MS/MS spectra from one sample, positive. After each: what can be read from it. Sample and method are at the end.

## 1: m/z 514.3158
(83.0856,7) [C6H11+]
(100.1118,100) [C6H14N+]
(102.0911,6) [C5H12NO+]
(119.0857,27) [C9H11+]
(135.0811,4) [C9H11O+]
(227.9846,4)
Best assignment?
Tentative composition C30H44NO6+. Retention 56 s. CE 30.

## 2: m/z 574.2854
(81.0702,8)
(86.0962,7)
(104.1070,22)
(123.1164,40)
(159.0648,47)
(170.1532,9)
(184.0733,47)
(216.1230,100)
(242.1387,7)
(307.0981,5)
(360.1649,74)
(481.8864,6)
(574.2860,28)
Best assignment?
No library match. No confident formula. Fragments with one fitting formula: 170.1532 C10H20NO+, 159.0648 C7H11O4+, 123.1164 C9H15+, 104.1070 C5H14NO+, 86.0962 C5H12N+, 81.0702 C6H9+. Possible markers: 104.1070 (choline). Retention 56 s. CE 30.

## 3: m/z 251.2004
(75.9316,56)
(81.0697,63) [C6H9+]
(89.0596,69)
(109.1006,100) [C8H13+]
(113.0593,53) [C6H9O2+]
(121.1015,87) [C9H13+]
(135.1167,85) [C10H15+]
(137.1325,71) [C10H17+]
(163.1122,51) [C11H15O+ (loss of C5H12O)]
(239.7643,49)
(241.1425,51)
What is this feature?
Tentative composition C16H27O2+. The spectrum may be mixed. Retention 57 s. CE 30.
Candidates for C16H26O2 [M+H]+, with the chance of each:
  CC(=O)OC(C)=CCC1C(C)(C)CCC2CC21C 0.16
  COC12CCC3=CCCC(C)C3(C)C1C(C)CO2 0.10
  C=CC(C)(CCC=C(C)CCC=C(C)C)OC=O 0.08
  other 0.66

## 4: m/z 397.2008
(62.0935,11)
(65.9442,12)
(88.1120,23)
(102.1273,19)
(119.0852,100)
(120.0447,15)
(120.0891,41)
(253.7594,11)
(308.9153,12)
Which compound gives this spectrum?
Ion formula C24H29O5+; adduct and structure open. A better scan would help confirm this. Much of the strong signal is not assigned to this ion. Retention 57 s. CE 30.

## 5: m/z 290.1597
(53.9776,22)
(60.0810,22)
(66.9380,23)
(107.0847,24) [C8H11+]
(123.1170,45) [C9H15+]
(127.0755,33) [C7H11O2+]
(136.0430,23)
(153.1277,37) [C10H17O+]
(169.0861,100) [C9H13O3+]
(177.1632,40)
(237.1113,32) [C13H17O4+ (loss of 2 H2O + NH3)]
Annotation?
Ion formula C13H24NO6+; adduct and structure open. A better scan would help confirm this. The spectrum may be mixed. Retention 57 s. CE 30.

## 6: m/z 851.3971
(184.0733,5)
(437.1934,100) [C24H30NaO6+]
(438.1970,6)
Which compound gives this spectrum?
Tentative composition C48H60NaO12+. Retention 58 s. CE 30.

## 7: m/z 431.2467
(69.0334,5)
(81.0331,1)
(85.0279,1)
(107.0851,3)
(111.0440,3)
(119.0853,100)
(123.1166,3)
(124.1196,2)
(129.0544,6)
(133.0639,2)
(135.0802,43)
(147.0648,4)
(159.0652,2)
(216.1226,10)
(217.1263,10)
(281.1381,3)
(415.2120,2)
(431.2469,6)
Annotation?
[M+H]+ of C21H35NO8, probably COC(=O)CCC(=O)OCCN1C(C)(C)CC(OC(=O)CCC(=O)OC)CC1(C)C. The selected precursor is its M+1 isotope peak. Retention 58 s. CE 30.

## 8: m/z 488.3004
(74.0963,100) [C4H12N+]
(102.1275,4)
(103.9185,2)
(119.0854,14) [C9H11+]
(194.7771,2)
(297.1967,3)
Annotation?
Tentative composition C28H42NO6+. A better scan would help confirm this. Retention 58 s. CE 30.

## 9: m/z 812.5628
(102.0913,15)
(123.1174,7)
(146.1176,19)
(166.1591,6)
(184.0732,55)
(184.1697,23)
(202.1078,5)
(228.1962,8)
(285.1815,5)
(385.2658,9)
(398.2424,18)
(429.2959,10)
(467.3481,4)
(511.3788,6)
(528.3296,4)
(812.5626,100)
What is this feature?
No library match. No confident formula. Fragments with one fitting formula: 166.1591 C11H20N+, 146.1176 C7H16NO2+, 102.0913 C5H12NO+. Retention 58 s. CE 30.

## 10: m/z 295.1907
(99.0437,10) [C5H7O2+]
(109.0639,11) [C7H9O+]
(109.1002,10) [C8H13+]
(111.0446,8) [C6H7O2+]
(115.9226,11)
(123.0811,10) [C8H11O+]
(133.0645,78) [C9H9O+]
(140.9256,8)
(142.9890,10)
(149.0232,100) [C8H5O3+]
(236.1239,9)
(277.2170,11)
(295.1886,54) [C17H27O4+ (precursor)]
Identity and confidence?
Tentative composition C17H27O4+. A better scan would help confirm this. The spectrum may be mixed. Retention 58 s. CE 30.

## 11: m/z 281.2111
(57.0335,14) [C3H5O+]
(61.0285,9) [C2H5O2+]
(69.0333,26) [C4H5O+]
(83.0493,11) [C5H7O+]
(85.0281,9) [C4H5O2+]
(91.0388,9) [C3H7O3+]
(104.9921,18)
(107.0854,23) [C8H11+]
(111.0440,14) [C6H7O2+]
(119.0850,5) [C9H11+]
(121.1012,6) [C9H13+]
(123.0803,5) [C8H11O+]
(129.0550,11) [C6H9O3+]
(131.0660,4)
(135.0802,100) [C9H11O+]
(147.0645,5)
(151.1113,5) [C10H15O+]
(177.1286,4)
(187.1482,4)
(236.2547,4)
(281.2111,6) [C17H29O3+ (precursor)]
Which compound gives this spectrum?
Tentative composition C17H29O3+. The spectrum may be mixed. Retention 58 s. CE 30.
Candidates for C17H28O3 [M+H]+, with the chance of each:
  Dihydropanaxacol, CCCCCCCC(O)C(O)CC#CC#CC(O)CC 0.12
  other 0.88

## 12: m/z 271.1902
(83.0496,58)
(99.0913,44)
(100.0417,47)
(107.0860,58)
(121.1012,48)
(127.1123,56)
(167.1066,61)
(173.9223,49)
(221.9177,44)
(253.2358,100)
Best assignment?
Tentative composition C15H27O4+. The spectrum may be mixed. Retention 58 s. CE 30.

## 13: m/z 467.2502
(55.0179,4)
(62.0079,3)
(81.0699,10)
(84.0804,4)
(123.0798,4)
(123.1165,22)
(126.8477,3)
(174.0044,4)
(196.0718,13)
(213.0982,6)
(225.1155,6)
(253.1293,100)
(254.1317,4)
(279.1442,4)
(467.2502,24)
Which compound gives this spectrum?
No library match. Formula candidates: C22H35N4O7+, score 0.39. Fragments with one fitting formula: 123.1165 C9H15+, 81.0699 C6H9+. Retention 58 s. CE 30.

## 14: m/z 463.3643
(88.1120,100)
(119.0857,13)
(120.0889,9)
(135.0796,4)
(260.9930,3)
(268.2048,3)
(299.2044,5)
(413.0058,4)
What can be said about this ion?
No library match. Formula candidates: C26H47N4O3+, score 0.68. Top candidate: [M+H]+ of C26H46N4O3. If C26H47N4O3+: fragments: 135.0796 C9H11O+, 119.0857 C9H11+, 88.1120 C5H14N+. Retention 58 s. CE 30.

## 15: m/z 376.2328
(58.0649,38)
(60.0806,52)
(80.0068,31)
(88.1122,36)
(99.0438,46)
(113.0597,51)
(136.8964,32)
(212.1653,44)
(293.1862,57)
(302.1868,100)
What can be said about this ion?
Tentative composition C18H34NO7+. This ion alone may not settle the call. The spectrum may be mixed. Retention 58 s. CE 30.

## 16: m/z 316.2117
(62.0602,7) [C2H8NO+]
(81.0698,4) [C6H9+]
(84.0810,4) [C5H10N+]
(85.0646,4) [C5H9O+]
(102.0910,83) [C5H12NO+]
(109.0648,4) [C7H9O+]
(111.0807,5) [C7H11O+]
(113.0962,6) [C7H13O+]
(123.1164,27) [C9H15+]
(144.1021,4) [C7H14NO2+]
(159.0652,5) [C7H11O4+]
(176.0921,16) [C7H14NO4+]
(184.1694,83) [C11H22NO+]
(216.1227,43) [C10H18NO4+]
(239.2015,5)
(316.2100,100) [C16H30NO5+ (precursor)]
What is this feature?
[M+H]+ of C16H29NO5; a weak lead is COC(=O)CCC(=O)OCCN1C(C)(C)CC(O)CC1(C)C or something close to it. Retention 59 s. CE 30.
Candidates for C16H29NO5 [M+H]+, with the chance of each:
  COC(=O)CCC(=O)OCCN1C(C)(C)CC(O)CC1(C)C 0.33
  C=C(CC(=O)OC)OOCCN1C(C)(C)CC(O)CC1(C)C 0.13
  CC1(C)CC(O)CC(C)(C)N1CCOC(=O)CCCC(=O)O (in silico) 0.04
  other 0.50

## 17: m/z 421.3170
(56.0128,2)
(80.1138,2)
(376.1991,3)
(376.2595,100) [C21H34N3O3+ (loss of C2H7N)]
(377.2621,5)
(421.3157,2) [C23H41N4O3+ (precursor)]
Best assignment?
Tentative composition C23H41N4O3+. Retention 60 s. CE 30.

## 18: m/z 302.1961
(67.0334,60)
(99.0437,78) [C5H7O2+]
(99.0801,57) [C6H11O+]
(101.0592,62) [C5H9O2+]
(102.0910,61) [C5H12NO+]
(113.0601,61) [C6H9O2+]
(113.0960,100) [C7H13O+]
(113.8559,51)
(153.1273,77) [C10H17O+]
(157.8535,45)
(203.0638,85)
Which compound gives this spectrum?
Tentative composition C15H28NO5+. The spectrum may be mixed. Retention 60 s. CE 30.

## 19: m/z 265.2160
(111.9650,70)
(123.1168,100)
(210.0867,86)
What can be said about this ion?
Ion formula C17H29O2+; adduct and structure open. This ion alone may not settle the call. The spectrum may be mixed. Retention 60 s. CE 30.

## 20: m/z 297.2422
(57.9111,15)
(95.0854,19) [C7H11+]
(121.1014,18) [C9H13+]
(133.0649,100) [C9H9O+]
(139.8586,17)
(165.0479,18)
(183.1376,17) [C11H19O2+]
(269.1894,17)
(279.1956,21)
Which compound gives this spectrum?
Tentative composition C18H33O3+. The spectrum may be mixed. Retention 60 s. CE 30.

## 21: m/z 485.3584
(55.0178,27) [C3H3O+]
(81.0697,28) [C6H9+]
(99.0805,15) [C6H11O+]
(102.0910,67) [C5H12NO+]
(166.8865,11)
(171.1016,28) [C9H15O3+]
(184.1697,40) [C11H22NO+]
(202.1062,17) [C9H16NO4+]
(225.1114,89) [C12H17O4+]
(226.1139,60)
(267.0012,14)
(385.2705,13)
(396.2146,13)
(485.3589,100) [C26H49N2O6+ (precursor)]
Best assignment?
C26H49N2O6+; most likely C26H48N2O6 as [M+H]+. No structure assigned. The spectrum may be mixed. Retention 60 s. CE 30.
Candidates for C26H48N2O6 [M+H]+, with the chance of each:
  CC1(C)CC(OC(=O)CCC(=O)OC2CC(C)(C)N(CCO)C(C)(C)C2)CC(C)(C)N1CCO 0.18
  CCON1C(C)(C)CC(OC(=O)CCC(=O)OC2CC(C)(C)N(OCC)C(C)(C)C2)CC1(C)C 0.08
  other 0.74

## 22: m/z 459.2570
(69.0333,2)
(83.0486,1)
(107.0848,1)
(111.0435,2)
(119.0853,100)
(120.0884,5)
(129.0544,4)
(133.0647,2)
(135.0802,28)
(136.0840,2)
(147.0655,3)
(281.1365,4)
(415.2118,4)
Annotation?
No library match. No confident formula. Fragments with one fitting formula: 135.0802 C9H11O+, 119.0853 C9H11+. Retention 61 s. CE 30.

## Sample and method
Organism or sample type: Caenorhabditis elegans
Mass spectrometer: Thermo Orbitrap ID-X Tribrid
Medium: NGM plates with OP50, 51 mM NaCl
Time: day 1 adult
Method: positive mode lipidomics, C18
Genotype: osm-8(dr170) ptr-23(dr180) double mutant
Material: whole worms (day 1 adults)
Run details: sample source: C.Elegans tissue
Dataset: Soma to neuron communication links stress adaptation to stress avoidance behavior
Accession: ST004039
